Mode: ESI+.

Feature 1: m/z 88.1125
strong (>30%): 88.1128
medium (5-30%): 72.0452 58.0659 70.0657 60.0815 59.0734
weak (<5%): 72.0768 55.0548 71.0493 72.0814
Mass differences fit C2H4 to 60.0815. Fragments with one fitting formula: 60.0815 C3H10N+. No formula scored well. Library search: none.

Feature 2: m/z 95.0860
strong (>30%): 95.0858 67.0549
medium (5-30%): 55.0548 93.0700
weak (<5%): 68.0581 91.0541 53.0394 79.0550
Mass differences fit C2H4 to 67.0549. Fragments with one fitting formula: 93.0700 C7H9+, 67.0549 C5H7+, 55.0548 C4H7+. No formula scored well. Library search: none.

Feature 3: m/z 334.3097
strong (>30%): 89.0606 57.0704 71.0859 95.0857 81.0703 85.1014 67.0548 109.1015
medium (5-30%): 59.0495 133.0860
Ion formula C22H40NO+; adduct and structure open. This scan alone may not settle the call.
Annotated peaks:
  m/z 109.1015 C8H13+
  m/z 95.0857 C7H11+
  m/z 85.1014 C6H13+
  m/z 81.0703 C6H9+
  m/z 71.0859 C5H11+
  m/z 67.0548 C5H7+
  m/z 59.0495 C3H7O+
  m/z 57.0704 C4H9+

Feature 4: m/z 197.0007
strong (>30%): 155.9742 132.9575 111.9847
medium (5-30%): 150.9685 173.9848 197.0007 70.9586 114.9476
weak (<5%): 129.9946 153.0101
Reads as inorganic or metal-containing ion.

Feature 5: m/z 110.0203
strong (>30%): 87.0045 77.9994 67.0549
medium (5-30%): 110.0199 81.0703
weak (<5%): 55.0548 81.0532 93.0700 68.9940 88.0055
No formula scored well. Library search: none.

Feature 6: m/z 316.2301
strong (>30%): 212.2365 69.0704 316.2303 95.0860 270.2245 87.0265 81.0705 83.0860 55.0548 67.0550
C17H34NO2S+; most likely C17H33NO2S as [M+H]+. No structure assigned. Likely class: Carboxylic acids and derivatives.
Annotated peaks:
  m/z 316.2303 C17H34NO2S+ (precursor)
  m/z 95.0860 C7H11+
  m/z 87.0265 C4H7S+
  m/z 83.0860 C6H11+
  m/z 81.0705 C6H9+
  m/z 69.0704 C5H9+
  m/z 67.0550 C5H7+
  m/z 55.0548 C4H7+
Chance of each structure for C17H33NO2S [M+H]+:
  2-tridecyl-1,3-thiazolidine-4-carboxylic acid, CCCCCCCCCCCCCC1NC(C(=O)O)CS1 (0.42)
  not listed (0.58)

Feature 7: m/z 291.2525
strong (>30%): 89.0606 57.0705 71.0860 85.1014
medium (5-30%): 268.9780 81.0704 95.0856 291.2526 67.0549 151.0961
[M+H]+ of C16H34O4; a weak lead is 2-[2-(2-decoxyethoxy)ethoxy]ethanol, CCCCCCCCCCOCCOCCOCCO or something close to it. Likely class: Organooxygen compounds.
Annotated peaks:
  m/z 291.2526 C16H35O4+ (precursor)
  m/z 151.0961 C6H15O4+ (C10H20 lost)
  m/z 95.0856 C7H11+ (C9H24O4 lost)
  m/z 85.1014 C6H13+
  m/z 81.0704 C6H9+
  m/z 71.0860 C5H11+
  m/z 67.0549 C5H7+
  m/z 57.0705 C4H9+
Chance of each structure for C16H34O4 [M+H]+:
  2-[2-(2-decoxyethoxy)ethoxy]ethanol, CCCCCCCCCCOCCOCCOCCO (0.52)
  2-[2-(2-decan-2-yloxyethoxy)ethoxy]ethanol, CCCCCCCCC(C)OCCOCCOCCO (0.04)
  not listed (0.44)

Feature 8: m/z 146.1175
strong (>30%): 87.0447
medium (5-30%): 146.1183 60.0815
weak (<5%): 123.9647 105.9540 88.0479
Likely Acetylcholine, CC(=O)OCC[N+](C)(C)C (C7H16NO2, [M]+). Likely class: Organonitrogen compounds.
Annotated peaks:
  m/z 146.1183 C7H16NO2+ (precursor)
  m/z 87.0447 C4H7O2+ (piece *CCOC(C)=O)
  m/z 60.0815 C3H10N+ protonated trimethylamine
Chance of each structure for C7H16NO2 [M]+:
  Acetylcholine, CC(=O)OCC[N+](C)(C)C (0.71)
  Deoxycarnitine, C[N+](C)(C)CCCC(=O)O (0.05)
  not listed (0.24)

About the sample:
Species named by the depositors: Rattus norvegicus
MS platform: Thermo Q Exactive HF-X Orbitrap
Sample: method: positive ion mode, reversed phase HSS T3; chromatography: Reversed phase; ACQUITY UPLC HSS T3 (100 x 2.1mm,1.8um); material: Rat H9C2 cell line
Dataset: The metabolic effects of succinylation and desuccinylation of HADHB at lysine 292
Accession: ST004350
